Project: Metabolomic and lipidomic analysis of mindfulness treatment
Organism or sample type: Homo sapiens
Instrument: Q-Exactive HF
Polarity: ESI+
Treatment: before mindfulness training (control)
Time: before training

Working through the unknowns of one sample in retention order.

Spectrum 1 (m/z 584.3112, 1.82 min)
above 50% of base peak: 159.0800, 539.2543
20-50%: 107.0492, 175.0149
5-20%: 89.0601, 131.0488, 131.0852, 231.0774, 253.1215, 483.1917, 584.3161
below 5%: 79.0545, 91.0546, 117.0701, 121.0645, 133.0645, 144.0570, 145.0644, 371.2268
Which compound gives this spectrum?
Mass differences fit C2H7N to 539.2543. Low-mass fragments fit 131.0852 C10H11+, 107.0492 C7H7O+, 89.0601 C4H9O2+. Ranked ion formulas (unconfirmed): C33H47NO6P+, score 0.20. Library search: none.

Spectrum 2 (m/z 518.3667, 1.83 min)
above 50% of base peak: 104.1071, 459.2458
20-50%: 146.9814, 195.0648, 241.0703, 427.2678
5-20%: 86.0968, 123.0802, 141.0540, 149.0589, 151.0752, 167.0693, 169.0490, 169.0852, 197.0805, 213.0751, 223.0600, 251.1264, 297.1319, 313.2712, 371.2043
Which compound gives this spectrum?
Low-mass fragments fit 104.1071 C5H14NO+, 86.0968 C5H12N+. No confident formula. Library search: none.

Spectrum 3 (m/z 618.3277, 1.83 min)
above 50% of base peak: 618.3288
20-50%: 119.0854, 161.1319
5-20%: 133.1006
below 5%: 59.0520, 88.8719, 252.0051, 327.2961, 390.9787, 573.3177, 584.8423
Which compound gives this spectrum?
Low-mass fragments fit 161.1319 C12H17+, 133.1006 C10H13+, 119.0854 C9H11+. No confident formula. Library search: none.

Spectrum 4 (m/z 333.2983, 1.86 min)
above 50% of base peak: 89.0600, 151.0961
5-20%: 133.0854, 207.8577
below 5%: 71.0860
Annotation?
[M+H]+ of C19H40O4; a weak lead is 2-[2-(2-tridecoxyethoxy)ethoxy]ethanol, CCCCCCCCCCCCCOCCOCCOCCO or something close to it. Likely class: Organooxygen compounds.
Possible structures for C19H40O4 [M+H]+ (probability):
- 2-[2-(2-tridecoxyethoxy)ethoxy]ethanol, CCCCCCCCCCCCCOCCOCCOCCO 70%
- none of these 30%
Annotated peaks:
- 151.0961 = C6H15O4+

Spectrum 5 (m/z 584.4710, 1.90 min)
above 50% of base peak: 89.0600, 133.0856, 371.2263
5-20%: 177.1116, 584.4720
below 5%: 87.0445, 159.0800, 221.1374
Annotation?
[M+NH4]+ of C30H62O9; a weak lead is CCCCCCCCCCCCCCOCCOCCOCCOCCOCCOCCOCCOCCO or something close to it. Likely class: Organooxygen compounds.
Possible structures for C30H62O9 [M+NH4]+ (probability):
- CCCCCCCCCCCCCCOCCOCCOCCOCCOCCOCCOCCOCCO 59%
- none of these 41%
Annotated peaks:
- 87.0445 = C4H7O2+
- 89.0600 = C4H9O2+
- 133.0856 = C6H13O3+
- 159.0800 = C11H11O+
- 177.1116 = C8H17O4+
- 371.2263 = C16H35O9+
- 584.4720 = precursor

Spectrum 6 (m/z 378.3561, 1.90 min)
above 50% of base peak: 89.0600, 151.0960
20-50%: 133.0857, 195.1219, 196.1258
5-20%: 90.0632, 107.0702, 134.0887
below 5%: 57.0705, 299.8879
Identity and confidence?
Ion formula probably C21H48NO4+.
Possible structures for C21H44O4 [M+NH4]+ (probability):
- 2-[2-(2-pentadecoxyethoxy)ethoxy]ethanol, CCCCCCCCCCCCCCCOCCOCCOCCO 47%
- none of these 53%
Annotated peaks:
- 57.0705 = C4H9+
- 107.0702 = C4H11O3+
- 151.0960 = C6H15O4+

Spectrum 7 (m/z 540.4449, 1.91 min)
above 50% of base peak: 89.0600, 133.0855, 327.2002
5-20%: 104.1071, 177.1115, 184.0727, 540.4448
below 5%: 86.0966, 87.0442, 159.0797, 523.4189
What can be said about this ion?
[M+NH4]+ of C28H58O8; a weak lead is CCCCCCCCCCCCCCOCCOCCOCCOCCOCCOCCOCCO or something close to it. Likely class: Organooxygen compounds.
Possible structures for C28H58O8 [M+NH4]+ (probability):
- CCCCCCCCCCCCCCOCCOCCOCCOCCOCCOCCOCCO 60%
- none of these 40%

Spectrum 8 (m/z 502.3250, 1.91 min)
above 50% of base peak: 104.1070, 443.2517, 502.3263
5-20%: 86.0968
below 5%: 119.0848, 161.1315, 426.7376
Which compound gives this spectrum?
Likely formula C24H50NO6P ([M+Na]+, ion C24H50NNaO6P+). Likely class: Glycerophospholipids.
Annotated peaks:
- 86.0968 = C5H12N+
- 104.1070 = C5H14NO+
- 443.2517 = C21H41NaO6P+
- 502.3263 = precursor

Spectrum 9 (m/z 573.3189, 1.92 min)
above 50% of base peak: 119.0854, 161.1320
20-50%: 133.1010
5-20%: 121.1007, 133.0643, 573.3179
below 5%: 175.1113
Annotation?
Ranked ion formulas (unconfirmed): C36H45O6+, score 0.74. Assuming C36H45O6+: assigned ions: 161.1320 C12H17+, 133.1010 C10H13+, 133.0643 C9H9O+, 121.1007 C9H13+, 119.0854 C9H11+. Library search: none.

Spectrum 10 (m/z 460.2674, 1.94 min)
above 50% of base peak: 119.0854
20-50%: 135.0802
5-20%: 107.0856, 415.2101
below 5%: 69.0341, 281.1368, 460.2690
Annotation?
Mass differences fit C2H7N to 415.2101. Ranked ion formulas (unconfirmed): C26H38NO6+, score 0.81. Assuming C26H38NO6+: peaks explained: 415.2101 C24H31O6+, 135.0802 C9H11O+, 119.0854 C9H11+, 107.0856 C8H11+. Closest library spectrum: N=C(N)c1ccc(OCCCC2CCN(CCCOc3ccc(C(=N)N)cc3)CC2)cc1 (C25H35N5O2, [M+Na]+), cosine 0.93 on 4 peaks; too weak to name it.

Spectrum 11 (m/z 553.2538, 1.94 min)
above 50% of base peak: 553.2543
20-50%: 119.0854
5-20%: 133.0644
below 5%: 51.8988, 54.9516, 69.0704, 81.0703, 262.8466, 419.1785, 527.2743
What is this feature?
Low-mass fragments fit 119.0854 C9H11+, 81.0703 C6H9+, 69.0704 C5H9+. Ranked ion formulas (unconfirmed): C28H42O9P+, score 0.23. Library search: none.

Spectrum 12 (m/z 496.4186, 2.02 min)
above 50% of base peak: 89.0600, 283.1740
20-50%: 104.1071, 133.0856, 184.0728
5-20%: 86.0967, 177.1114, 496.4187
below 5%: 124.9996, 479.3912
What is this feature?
Low-mass fragments fit 104.1071 C5H14NO+, 89.0600 C4H9O2+, 86.0967 C5H12N+. No confident formula. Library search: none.

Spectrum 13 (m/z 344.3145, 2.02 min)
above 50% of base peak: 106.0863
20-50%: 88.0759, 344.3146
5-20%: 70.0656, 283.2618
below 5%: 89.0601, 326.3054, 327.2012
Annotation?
Likely N,N-bis(2-hydroxyethyl)hexadecanamide, CCCCCCCCCCCCCCCC(=O)N(CCO)CCO or a close isomer (C20H41NO3, [M+H]+). Likely class: Fatty Acyls.
Possible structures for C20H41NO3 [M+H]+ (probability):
- N,N-bis(2-hydroxyethyl)hexadecanamide, CCCCCCCCCCCCCCCC(=O)N(CCO)CCO 77%
- none of these 23%
Annotated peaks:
- 70.0656 = C4H8N+
- 88.0759 = C4H10NO+
- 106.0863 = C4H12NO2+
- 344.3146 = precursor

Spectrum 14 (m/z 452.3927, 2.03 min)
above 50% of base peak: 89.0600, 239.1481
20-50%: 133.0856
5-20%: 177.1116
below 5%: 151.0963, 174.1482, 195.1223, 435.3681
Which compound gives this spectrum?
Likely CCCCCCCCCCCCCCOCCOCCOCCOCCOCCO or a close isomer (C24H50O6, [M+NH4]+). Likely class: Organooxygen compounds.
Possible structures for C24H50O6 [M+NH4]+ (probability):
- CCCCCCCCCCCCCCOCCOCCOCCOCCOCCO 75%
- none of these 25%
Annotated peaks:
- 151.0963 = C6H15O4+
- 239.1481 = C10H23O6+

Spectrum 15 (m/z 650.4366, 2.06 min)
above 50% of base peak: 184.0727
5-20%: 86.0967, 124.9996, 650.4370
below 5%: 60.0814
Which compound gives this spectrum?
Probably PC 25:1;O, C33H65NO9P, as [M]+.
Annotated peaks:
- 86.0967 = C5H12N+
- 124.9996 = C2H6O4P+
- 184.0727 = C5H15NO4P+
- 650.4370 = precursor

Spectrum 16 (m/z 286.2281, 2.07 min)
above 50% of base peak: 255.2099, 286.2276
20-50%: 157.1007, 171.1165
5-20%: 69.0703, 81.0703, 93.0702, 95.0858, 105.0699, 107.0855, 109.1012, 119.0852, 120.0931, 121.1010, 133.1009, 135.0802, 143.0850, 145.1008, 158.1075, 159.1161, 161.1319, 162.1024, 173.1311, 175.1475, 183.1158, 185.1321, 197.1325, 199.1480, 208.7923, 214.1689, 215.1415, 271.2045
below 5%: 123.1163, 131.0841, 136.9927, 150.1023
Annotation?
Low-mass fragments fit 171.1165 C13H15+, 162.1024 C9H12N3+, 157.1007 C12H13+, 145.1008 C11H13+, 143.0850 C11H11+, 133.1009 C10H13+, 121.1010 C9H13+, 119.0852 C9H11+, 109.1012 C8H13+, 107.0855 C8H11+, 105.0699 C8H9+, 95.0858 C7H11+, 93.0702 C7H9+, 81.0703 C6H9+, 69.0703 C5H9+. No confident formula. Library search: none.
